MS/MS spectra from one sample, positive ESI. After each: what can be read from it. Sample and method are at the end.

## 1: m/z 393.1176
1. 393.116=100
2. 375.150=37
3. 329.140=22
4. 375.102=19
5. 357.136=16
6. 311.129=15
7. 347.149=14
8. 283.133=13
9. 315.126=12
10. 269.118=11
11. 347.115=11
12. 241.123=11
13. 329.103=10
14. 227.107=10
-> Precursor loses CH2O2 + H2O to 329.103. The ion is C19H21O9+. Possibly formed in the source. Confidence 0.92. Observed at 4.0 min.

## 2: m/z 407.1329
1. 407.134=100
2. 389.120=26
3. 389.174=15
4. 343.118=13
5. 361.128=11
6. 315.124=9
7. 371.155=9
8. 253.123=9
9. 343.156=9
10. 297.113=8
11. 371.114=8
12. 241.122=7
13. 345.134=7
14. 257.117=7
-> Precursor loses CH2O2 to 361.128, CH2O2 + H2O to 343.118. Best ion formula, uncertain: C20H23O9+. A better scan would help confirm this. Confidence 0.80. Observed at 4.1 min.

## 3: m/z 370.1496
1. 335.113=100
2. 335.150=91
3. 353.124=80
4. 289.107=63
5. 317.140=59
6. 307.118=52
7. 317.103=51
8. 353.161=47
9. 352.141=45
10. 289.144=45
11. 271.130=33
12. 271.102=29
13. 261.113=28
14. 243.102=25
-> Precursor loses NH3 to 353.124, H2O + NH3 to 335.113. C17H24NO8+; most likely C17H20O8 as [M+NH4]+. No structure assigned. Confidence 0.88. Observed at 4.1 min.

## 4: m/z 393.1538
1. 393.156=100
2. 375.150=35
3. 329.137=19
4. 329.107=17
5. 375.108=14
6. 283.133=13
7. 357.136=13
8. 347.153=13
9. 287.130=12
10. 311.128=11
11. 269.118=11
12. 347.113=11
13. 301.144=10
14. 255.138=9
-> Precursor loses C2H6O to 347.113. C20H25O8+; most likely C20H24O8 as [M+H]+. No structure assigned. A better scan would help confirm this. Confidence 0.87. Observed at 4.1 min.

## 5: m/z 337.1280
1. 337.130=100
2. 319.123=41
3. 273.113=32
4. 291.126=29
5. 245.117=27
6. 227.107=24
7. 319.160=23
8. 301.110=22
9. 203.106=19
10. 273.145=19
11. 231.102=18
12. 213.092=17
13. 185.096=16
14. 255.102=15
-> Precursor loses CH2O2 + H2O to 273.113. Best ion formula, uncertain: C17H21O7+. Confidence 0.67. Observed at 4.1 min.

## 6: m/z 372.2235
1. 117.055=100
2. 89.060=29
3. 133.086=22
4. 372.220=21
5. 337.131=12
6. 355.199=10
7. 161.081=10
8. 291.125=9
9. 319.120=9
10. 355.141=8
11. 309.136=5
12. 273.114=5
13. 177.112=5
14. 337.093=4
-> Tentatively COC(=O)COCCOCCOCCOCCOCCOCCO or a related isomer (C15H30O9, [M+NH4]+). Likely class: Carboxylic acids and derivatives. Confidence 0.52. Observed at 4.1 min.
Structure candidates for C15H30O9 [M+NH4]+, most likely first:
  0.17 COC(=O)COCCOCCOCCOCCOCCOCCO
  0.04 O=C(O)CCOCCOCCOCCOCCOCCOCCO
  0.79 not listed

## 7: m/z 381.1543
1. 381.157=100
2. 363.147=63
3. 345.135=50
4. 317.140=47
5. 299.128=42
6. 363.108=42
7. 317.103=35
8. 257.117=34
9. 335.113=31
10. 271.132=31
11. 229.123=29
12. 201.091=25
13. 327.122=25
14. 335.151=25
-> Precursor loses C2H6O to 335.113, 3 H2O to 327.122, CH2O2 + H2O to 317.140, C6H12O6 to 201.091. C19H25O8+; most likely C19H24O8 as [M+H]+. No structure assigned. Confidence 0.98. Observed at 4.2 min.

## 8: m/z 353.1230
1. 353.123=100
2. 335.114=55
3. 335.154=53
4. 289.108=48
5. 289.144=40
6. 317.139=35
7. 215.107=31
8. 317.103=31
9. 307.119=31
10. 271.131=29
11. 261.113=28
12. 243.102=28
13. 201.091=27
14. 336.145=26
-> Precursor loses 2 H2O to 317.103, CH2O2 + H2O to 289.108. Fragment formulas: 289.108 C16H17O5+, 215.107 C14H15O2+. C17H21O8+; most likely C17H20O8 as [M+H]+. No structure assigned. Confidence 0.88. Observed at 4.2 min.

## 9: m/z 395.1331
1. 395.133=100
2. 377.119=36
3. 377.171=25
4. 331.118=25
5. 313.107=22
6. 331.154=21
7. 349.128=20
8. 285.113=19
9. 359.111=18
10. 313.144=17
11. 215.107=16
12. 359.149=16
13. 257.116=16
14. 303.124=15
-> Precursor loses 2 H2O to 359.111, CH2O2 to 349.128, CH2O2 + H2O to 331.118. C19H23O9+; most likely C19H22O9 as [M+H]+. No structure assigned. Confidence 0.93. Observed at 4.2 min.

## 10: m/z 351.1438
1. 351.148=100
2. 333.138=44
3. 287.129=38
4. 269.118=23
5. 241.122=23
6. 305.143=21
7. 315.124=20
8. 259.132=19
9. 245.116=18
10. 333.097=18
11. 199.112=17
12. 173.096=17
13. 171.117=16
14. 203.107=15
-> Precursor loses 2 H2O to 315.124, CH2O2 + H2O to 287.129. By mass alone: 171.117 C13H15+. Observed at 4.2 min.

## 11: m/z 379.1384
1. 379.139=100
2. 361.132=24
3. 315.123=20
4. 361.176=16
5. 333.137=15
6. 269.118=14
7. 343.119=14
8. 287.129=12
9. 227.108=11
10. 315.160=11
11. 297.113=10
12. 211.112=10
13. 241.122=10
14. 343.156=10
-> Precursor loses 2 H2O to 343.119, CH2O2 + H2O to 315.123. Assigned ions: 343.119 C19H19O6+, 315.123 C18H19O5+, 297.113 C18H17O4+, 287.129 C17H19O4+, 269.118 C17H17O3+, 211.112 C15H15O+. Best ion formula, uncertain: C19H23O8+. Confidence 0.89. Observed at 4.3 min.

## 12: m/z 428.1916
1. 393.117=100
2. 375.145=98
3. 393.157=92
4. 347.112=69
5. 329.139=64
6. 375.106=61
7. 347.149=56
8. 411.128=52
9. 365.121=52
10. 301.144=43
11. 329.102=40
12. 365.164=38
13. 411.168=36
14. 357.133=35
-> C20H30NO9+; most likely C20H26O9 as [M+NH4]+. No structure assigned. Confidence 0.95. Observed at 4.3 min.

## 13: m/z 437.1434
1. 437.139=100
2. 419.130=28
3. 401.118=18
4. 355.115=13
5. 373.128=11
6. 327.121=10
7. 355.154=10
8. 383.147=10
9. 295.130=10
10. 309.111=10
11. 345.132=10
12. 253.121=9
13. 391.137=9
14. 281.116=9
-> Reads as metal adduct ion. Confidence 0.80. Observed at 4.3 min.

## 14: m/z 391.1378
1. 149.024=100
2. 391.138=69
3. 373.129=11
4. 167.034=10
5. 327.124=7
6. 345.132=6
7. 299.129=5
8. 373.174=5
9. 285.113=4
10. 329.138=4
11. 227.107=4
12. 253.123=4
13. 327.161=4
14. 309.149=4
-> Candidate ion formulas, none certain: C20H23O8+, score 0.76. If right, neutral C20H22O8, [M+H]+. Observed at 4.3 min.

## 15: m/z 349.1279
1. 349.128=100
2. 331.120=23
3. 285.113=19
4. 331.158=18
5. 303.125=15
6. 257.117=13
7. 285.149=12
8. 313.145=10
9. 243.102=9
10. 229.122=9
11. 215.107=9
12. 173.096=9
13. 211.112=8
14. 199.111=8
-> Precursor loses CH2O2 + H2O to 285.113, C6H8O6 to 173.096. C18H21O7+; most likely C18H20O7 as [M+H]+. No structure assigned. Confidence 0.80. Observed at 4.3 min.

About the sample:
Source given for the study: environmental samples
Instrument: Q Exactive
Extract: solid phase extraction (PPL), methanol
Material: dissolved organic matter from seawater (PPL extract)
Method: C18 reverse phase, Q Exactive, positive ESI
Project: Lab ETNP 2017 and 2018
